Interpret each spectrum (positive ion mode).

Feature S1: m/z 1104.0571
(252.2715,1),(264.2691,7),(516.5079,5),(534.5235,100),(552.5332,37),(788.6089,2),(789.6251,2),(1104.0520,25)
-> Tentative composition C70H139N2O6+. Some main peaks are unassigned, so the spectrum may be mixed. Elutes at 435 s.

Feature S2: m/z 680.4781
(383.1429,1),(439.2025,7) (C26H32O4P+),(495.2638,25) (C30H40O4P+),(551.3262,28) (C34H48O4P+),(607.3867,35),(663.4510,100) (C42H64O4P+ loss of NH3),(680.4735,9) (C42H67NO4P+ precursor)
-> Likely Tris(2,4-di-tert-butylphenyl)phosphate, CC(C)(C)c1ccc(OP(=O)(Oc2ccc(C(C)(C)C)cc2C(C)(C)C)Oc2ccc(C(C)(C)C)cc2C(C)(C)C)c(C(C)(C)C)c1 or a close isomer (C42H63O4P, [M+NH4]+). Likely class: Organic phosphoric acids and derivatives. Confidence 0.78. Elutes at 461 s.
Chance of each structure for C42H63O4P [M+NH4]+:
  Tris(2,4-di-tert-butylphenyl)phosphate, CC(C)(C)c1ccc(OP(=O)(Oc2ccc(C(C)(C)C)cc2C(C)(C)C)Oc2ccc(C(C)(C)C)cc2C(C)(C)C)c(C(C)(C)C)c1 39%
  tris(3,5-ditert-butylphenyl) phosphate, CC(C)(C)c1cc(OP(=O)(Oc2cc(C(C)(C)C)cc(C(C)(C)C)c2)Oc2cc(C(C)(C)C)cc(C(C)(C)C)c2)cc(C(C)(C)C)c1 4%
  not listed 57%

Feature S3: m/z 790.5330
(184.0734,100) (C5H15NO4P+),(550.3300,4) (C30H49NO6P+),(605.5494,42) (C39H73O4+),(649.5153,96)
-> Tentative composition C45H77NO8P+. Confidence 0.89. Elutes at 386 s.

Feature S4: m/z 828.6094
(184.0730,21) (C5H15NO4P+),(185.0875,1),(769.5231,1),(786.6102,2),(810.6021,11) (C46H85NO8P+ loss of H2O),(811.5613,1),(811.6082,17) (C46H86NO8P+•),(828.6096,100) (C46H87NO9P+ precursor)
-> Likely the lipid PC 38:3;O (C46H86NO9P, [M+H]+). Confidence 0.71. Elutes at 408 s.

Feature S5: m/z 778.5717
(184.0718,1),(294.3147,1),(307.2985,1),(330.2829,1),(361.2742,9) (C23H37O3+),(373.0955,1),(387.2885,26) (C25H39O3+),(389.3044,1),(390.2813,1),(392.2916,10) (C20H43NO4P+),(418.3077,7) (C22H45NO4P+),(484.2828,2) (C25H43NO6P+),(510.2943,1),(637.5551,12),(760.5576,1),(760.5865,1),(776.0881,1),(778.5724,100) (C45H81NO7P+ precursor)
-> A weak lead: PE O-40:6, C45H80NO7P, [M+H]+. Confidence 0.55. Elutes at 444 s.

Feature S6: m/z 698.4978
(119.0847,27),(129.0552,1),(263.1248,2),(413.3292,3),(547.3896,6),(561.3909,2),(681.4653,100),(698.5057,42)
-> Tentative composition C42H68NO7+. Elutes at 372 s.

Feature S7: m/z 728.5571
(263.2372,1),(294.3171,3) (C20H40N+),(306.2805,1),(307.2993,4) (C21H39O+),(337.2742,62) (C21H37O3+),(339.2896,6) (C21H39O3+),(390.2778,3),(392.2924,31) (C20H43NO4P+),(460.2805,4) (C23H43NO6P+),(466.3287,1),(569.5290,1),(587.5367,20) (C39H71O3+),(710.5463,3) (C41H77NO6P+ loss of H2O),(728.5554,100) (C41H79NO7P+ precursor)
-> A weak lead: PE O-36:3, C41H78NO7P, [M+H]+. Confidence 0.52. Elutes at 441 s.

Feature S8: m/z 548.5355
(236.2368,46) (C16H30N+),(264.2704,50) (C18H34N+),(468.3740,4),(530.5473,59),(531.3998,9),(548.5416,100) (C36H70NO2+ precursor)
-> Tentative composition C36H70NO2+. Confidence 0.52. Elutes at 451 s.

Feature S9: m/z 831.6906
(184.0732,26) (C5H15NO4P+),(185.0766,1),(773.6472,19) (C45H90O7P+ loss of C2H6N2),(813.6781,1),(831.6896,100) (C47H96N2O7P+ precursor)
-> Ion C47H96N2O7P+, likely [M+H]+ of C47H95N2O7P; structure open. This scan alone may not settle the call. Confidence 0.73. Elutes at 450 s.

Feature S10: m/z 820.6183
(184.0731,21) (C5H15NO4P+),(762.5981,13) (C46H83O6P+•),(820.6194,100) (C48H87NO7P+ precursor)
-> Ion C48H87NO7P+, likely [M+H]+ of C48H86NO7P; structure open. Likely class: Glycerophospholipids. Confidence 0.83. Elutes at 429 s.

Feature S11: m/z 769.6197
(184.0724,5) (C5H15NO4P+),(185.0727,2),(262.2636,2),(311.2903,2),(388.3570,2),(390.3725,2),(483.3808,2),(605.5613,8),(610.5968,23) (C42H76NO+),(627.5543,2),(628.5335,9),(628.5587,3),(628.6007,50),(708.5690,9) (C42H79NO5P+ loss of C2H7NO),(734.5455,2),(751.6088,10) (C44H84N2O5P+ loss of H2O),(751.6375,3),(769.6085,100)
-> The ion is C44H86N2O6P+. Confidence 0.96. Elutes at 446 s.

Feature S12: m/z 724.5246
(119.0859,1),(129.0542,1),(133.1014,1),(171.1176,1),(189.1628,1),(203.1781,3),(266.2845,3) (C18H36N+),(269.2263,2) (C20H29+),(279.2681,3) (C19H35O+),(330.2797,1),(361.2736,53) (C23H37O3+),(364.2607,29) (C18H39NO4P+),(420.2847,1),(438.2982,2),(484.2831,5) (C25H43NO6P+),(583.5065,18) (C39H67O3+),(706.5139,2),(724.5264,100) (C41H75NO7P+ precursor)
-> A weak lead: PE O-36:5, C41H74NO7P, [M+H]+. Confidence 0.59. Elutes at 400 s.

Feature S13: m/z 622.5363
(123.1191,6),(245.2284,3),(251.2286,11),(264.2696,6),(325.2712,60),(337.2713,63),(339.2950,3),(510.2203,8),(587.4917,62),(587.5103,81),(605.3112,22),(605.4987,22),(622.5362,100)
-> The ion is C38H72NO5+. Elutes at 448 s.

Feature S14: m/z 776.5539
(184.0741,1),(294.3164,1),(307.2988,2),(354.2817,1),(355.0712,1),(371.1005,1),(384.0451,1),(385.2737,44),(392.2914,20) (C20H43NO4P+),(466.3264,1),(508.2817,3) (C27H43NO6P+),(635.5388,13),(758.5562,2),(774.0521,1),(776.5572,100) (C45H79NO7P+ precursor)
-> A weak lead: PE O-40:7, C45H78NO7P, [M+H]+. Confidence 0.51. Elutes at 433 s.

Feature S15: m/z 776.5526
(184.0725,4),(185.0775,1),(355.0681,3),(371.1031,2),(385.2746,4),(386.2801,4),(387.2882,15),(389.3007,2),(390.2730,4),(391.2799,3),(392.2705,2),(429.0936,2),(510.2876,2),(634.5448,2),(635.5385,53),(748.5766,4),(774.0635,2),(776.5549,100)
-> The ion is C45H79NO7P+. Elutes at 408 s.

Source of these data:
Organism: Homo sapiens
Sample: time: visit 3; material: plasma; clinical group: metabolic syndrome
Study: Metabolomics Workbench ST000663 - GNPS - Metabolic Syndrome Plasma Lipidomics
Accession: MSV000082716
